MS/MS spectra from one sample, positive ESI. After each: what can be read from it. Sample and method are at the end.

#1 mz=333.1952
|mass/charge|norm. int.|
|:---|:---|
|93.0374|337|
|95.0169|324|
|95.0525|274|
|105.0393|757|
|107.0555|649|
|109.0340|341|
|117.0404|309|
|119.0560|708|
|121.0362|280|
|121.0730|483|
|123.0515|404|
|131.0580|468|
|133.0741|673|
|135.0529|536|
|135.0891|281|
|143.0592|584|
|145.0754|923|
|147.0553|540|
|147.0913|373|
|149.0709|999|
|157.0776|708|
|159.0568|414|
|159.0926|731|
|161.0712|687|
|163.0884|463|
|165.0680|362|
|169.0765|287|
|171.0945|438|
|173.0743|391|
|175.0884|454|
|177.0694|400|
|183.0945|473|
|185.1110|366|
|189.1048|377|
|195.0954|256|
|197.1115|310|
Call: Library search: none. No confident formula. Fragments with one fitting formula: 169.0765 C11H9N2+. Eluted at 131 s.

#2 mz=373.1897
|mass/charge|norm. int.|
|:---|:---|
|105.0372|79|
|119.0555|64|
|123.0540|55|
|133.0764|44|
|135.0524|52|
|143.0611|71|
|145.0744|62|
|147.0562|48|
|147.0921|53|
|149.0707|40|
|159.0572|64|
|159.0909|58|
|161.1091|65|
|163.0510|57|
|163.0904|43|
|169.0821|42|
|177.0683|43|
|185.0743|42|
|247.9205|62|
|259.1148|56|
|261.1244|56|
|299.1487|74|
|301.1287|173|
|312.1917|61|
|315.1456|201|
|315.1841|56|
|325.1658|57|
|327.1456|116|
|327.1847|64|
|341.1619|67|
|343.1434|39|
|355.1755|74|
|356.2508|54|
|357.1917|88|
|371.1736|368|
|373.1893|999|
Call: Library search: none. No confident formula. Precursor loses CH4O to 341.1619, CH2O2 to 327.1847. Eluted at 133 s.

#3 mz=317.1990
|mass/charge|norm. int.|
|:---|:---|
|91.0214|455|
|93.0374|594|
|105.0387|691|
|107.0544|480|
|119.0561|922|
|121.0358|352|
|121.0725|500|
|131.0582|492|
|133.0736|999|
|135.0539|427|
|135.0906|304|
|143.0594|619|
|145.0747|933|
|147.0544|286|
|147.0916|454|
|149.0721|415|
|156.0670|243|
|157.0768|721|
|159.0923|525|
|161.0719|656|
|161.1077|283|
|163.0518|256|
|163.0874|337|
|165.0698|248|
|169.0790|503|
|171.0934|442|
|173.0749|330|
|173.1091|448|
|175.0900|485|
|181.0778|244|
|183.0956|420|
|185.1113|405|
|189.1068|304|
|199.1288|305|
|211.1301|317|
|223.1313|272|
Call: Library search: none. No confident formula. Fragments with one fitting formula: 161.1077 C10H13N2+. Eluted at 136 s.

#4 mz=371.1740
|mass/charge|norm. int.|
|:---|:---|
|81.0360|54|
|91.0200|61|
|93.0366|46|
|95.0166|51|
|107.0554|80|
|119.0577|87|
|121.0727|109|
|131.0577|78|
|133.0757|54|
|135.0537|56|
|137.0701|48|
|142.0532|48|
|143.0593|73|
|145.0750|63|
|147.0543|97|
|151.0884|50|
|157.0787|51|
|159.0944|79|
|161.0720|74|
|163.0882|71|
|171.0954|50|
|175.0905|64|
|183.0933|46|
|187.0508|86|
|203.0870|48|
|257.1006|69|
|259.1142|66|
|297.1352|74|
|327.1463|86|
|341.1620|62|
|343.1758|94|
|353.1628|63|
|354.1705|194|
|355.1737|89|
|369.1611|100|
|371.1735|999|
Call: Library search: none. No confident formula. Precursor loses H2O to 353.1628, CH2O to 341.1620. Eluted at 137 s.

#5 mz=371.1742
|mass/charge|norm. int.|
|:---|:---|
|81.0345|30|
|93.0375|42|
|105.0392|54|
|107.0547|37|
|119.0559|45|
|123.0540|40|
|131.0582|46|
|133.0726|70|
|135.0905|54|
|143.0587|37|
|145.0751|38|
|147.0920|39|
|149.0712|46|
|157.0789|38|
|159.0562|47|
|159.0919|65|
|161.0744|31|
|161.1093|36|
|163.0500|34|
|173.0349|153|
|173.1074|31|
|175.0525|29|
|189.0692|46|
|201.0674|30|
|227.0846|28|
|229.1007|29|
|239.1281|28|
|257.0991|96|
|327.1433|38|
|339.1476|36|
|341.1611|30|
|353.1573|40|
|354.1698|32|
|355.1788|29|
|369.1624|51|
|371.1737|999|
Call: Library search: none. No confident formula. Precursor loses CH4O to 339.1476. Eluted at 141 s.

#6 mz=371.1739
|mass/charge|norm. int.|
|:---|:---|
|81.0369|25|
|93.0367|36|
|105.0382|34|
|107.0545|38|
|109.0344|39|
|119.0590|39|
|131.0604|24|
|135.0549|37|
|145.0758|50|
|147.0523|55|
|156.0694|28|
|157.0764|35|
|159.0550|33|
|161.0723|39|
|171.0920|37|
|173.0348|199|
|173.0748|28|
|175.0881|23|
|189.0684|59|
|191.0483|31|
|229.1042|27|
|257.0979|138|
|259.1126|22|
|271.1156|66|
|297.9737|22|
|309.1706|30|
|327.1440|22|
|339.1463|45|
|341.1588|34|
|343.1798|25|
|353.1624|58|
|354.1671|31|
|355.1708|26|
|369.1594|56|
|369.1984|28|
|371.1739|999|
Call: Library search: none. No confident formula. Precursor loses H2O to 353.1624, CH4O to 339.1463. Fragments with one fitting formula: 135.0549 C7H7N2O+. Eluted at 142 s.

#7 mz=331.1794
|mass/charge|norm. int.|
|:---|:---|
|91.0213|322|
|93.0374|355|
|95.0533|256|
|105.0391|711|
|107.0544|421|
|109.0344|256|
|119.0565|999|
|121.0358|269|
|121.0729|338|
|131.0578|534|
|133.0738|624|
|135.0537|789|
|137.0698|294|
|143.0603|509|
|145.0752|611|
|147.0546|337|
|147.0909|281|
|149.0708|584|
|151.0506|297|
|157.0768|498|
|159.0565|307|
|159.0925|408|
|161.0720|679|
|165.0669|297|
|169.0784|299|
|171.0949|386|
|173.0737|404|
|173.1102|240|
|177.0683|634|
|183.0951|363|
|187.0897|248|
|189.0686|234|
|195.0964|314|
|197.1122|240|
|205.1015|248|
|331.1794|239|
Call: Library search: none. No confident formula. Eluted at 144 s.

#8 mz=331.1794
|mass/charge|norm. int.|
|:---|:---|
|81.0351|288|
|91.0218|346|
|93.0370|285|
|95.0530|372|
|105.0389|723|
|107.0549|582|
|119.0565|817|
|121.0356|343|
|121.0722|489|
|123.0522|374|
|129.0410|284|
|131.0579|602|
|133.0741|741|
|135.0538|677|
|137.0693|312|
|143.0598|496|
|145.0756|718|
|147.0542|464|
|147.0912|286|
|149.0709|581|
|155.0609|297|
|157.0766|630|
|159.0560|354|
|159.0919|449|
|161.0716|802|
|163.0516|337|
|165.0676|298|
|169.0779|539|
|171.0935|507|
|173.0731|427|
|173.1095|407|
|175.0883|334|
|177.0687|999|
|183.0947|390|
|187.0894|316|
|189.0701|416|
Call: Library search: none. No confident formula. Fragments with one fitting formula: 155.0609 C10H7N2+. Eluted at 145 s.

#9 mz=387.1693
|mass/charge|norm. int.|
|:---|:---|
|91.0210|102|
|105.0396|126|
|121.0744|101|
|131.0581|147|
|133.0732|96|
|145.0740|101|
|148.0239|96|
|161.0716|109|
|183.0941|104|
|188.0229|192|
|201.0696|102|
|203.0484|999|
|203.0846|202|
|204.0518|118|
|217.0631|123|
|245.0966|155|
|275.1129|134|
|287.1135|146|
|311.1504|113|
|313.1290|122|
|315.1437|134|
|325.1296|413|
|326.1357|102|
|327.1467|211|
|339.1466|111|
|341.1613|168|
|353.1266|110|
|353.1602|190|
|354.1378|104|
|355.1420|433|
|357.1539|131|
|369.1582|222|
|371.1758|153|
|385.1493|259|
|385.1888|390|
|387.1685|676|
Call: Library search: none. No confident formula. Precursor loses H2O to 369.1582, CH4O to 355.1420, C2H4O2 to 327.1467. Eluted at 146 s.

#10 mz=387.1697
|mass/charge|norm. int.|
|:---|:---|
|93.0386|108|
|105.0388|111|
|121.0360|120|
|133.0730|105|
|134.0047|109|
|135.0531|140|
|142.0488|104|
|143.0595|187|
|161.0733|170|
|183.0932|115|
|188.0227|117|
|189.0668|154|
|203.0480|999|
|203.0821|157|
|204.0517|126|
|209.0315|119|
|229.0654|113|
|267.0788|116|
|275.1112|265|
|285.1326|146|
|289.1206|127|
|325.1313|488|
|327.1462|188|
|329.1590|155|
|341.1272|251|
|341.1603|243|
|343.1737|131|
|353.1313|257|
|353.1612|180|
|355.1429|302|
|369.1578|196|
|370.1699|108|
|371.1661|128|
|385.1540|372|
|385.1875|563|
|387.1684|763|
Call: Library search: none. No confident formula. Precursor loses H2O to 369.1578, CH4O to 355.1429, C2H6O to 341.1272. Eluted at 148 s.

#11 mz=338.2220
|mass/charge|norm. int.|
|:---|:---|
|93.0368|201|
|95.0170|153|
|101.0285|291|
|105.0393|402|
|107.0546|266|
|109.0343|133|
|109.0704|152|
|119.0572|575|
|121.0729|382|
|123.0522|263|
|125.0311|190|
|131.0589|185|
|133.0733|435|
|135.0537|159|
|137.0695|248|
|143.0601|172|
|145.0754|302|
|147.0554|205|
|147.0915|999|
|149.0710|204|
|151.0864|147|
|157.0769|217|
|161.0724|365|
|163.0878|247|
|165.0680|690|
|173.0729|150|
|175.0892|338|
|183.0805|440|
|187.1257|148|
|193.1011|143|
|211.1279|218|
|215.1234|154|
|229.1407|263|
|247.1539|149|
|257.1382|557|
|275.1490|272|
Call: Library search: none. No confident formula. Fragments with one fitting formula: 151.0864 C8H11N2O+. Eluted at 151 s.

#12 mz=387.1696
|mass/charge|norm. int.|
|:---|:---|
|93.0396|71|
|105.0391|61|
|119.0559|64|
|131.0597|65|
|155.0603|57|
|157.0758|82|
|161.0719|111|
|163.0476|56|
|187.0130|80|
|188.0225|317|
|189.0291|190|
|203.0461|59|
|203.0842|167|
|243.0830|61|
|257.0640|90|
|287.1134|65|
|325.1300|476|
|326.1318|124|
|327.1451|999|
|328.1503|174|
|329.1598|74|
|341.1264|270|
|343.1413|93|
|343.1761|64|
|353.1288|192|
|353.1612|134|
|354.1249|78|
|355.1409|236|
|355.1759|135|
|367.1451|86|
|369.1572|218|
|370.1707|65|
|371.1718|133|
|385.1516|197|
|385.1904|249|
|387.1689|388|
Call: Reads as metal adduct ion. Eluted at 154 s.

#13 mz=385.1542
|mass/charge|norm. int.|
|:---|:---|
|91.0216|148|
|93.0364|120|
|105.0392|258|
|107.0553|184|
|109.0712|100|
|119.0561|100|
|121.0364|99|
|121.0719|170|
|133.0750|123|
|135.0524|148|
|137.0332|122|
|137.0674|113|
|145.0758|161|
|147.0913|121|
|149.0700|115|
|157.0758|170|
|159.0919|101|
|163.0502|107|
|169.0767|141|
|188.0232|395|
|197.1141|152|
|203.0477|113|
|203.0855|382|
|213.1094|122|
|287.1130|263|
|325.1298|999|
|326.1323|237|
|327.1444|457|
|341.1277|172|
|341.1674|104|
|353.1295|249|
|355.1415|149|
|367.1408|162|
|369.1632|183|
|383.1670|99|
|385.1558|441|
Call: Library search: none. No confident formula. Eluted at 155 s.

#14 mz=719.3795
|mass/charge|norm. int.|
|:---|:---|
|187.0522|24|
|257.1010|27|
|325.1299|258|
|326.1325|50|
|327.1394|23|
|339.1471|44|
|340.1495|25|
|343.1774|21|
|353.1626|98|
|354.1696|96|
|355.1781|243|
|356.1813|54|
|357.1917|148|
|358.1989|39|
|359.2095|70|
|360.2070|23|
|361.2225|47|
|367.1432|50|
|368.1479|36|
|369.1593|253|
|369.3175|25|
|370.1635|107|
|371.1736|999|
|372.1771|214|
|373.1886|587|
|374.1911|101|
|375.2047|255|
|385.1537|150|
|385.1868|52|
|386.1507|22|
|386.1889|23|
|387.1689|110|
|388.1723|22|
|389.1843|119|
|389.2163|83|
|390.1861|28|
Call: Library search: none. Candidate ion formulas, none certain: C34H59N2O12S+ 0.23. Eluted at 156 s.

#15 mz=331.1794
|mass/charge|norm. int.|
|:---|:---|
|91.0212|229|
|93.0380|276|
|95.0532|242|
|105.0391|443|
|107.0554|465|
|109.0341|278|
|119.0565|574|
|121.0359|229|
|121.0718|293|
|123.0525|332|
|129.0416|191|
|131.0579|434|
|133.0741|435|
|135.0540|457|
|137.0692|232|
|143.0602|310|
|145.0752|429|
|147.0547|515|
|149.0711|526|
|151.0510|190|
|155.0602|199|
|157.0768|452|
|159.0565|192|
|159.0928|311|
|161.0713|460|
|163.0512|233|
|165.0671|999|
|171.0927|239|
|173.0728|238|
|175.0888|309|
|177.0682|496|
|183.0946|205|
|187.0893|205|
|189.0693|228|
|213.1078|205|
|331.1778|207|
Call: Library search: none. No confident formula. Eluted at 158 s.

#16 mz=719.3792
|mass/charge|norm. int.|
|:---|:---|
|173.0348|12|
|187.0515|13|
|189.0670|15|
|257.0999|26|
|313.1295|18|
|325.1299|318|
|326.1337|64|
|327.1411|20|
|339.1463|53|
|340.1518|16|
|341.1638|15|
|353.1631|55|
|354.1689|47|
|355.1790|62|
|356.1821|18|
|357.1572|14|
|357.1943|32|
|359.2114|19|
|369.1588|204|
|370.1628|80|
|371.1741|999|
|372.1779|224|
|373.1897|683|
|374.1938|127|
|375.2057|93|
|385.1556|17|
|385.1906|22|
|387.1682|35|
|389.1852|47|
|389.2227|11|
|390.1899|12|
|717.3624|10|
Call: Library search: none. Candidate ion formulas, none certain: C34H59N2O12S+ 0.24. Eluted at 159 s.

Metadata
Organism: Lobophytum sp.
Instrument: maXis
Material: soft coral extract
Data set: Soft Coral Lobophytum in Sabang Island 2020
Tags: Soft Coral, Diterpene, Cembranoids
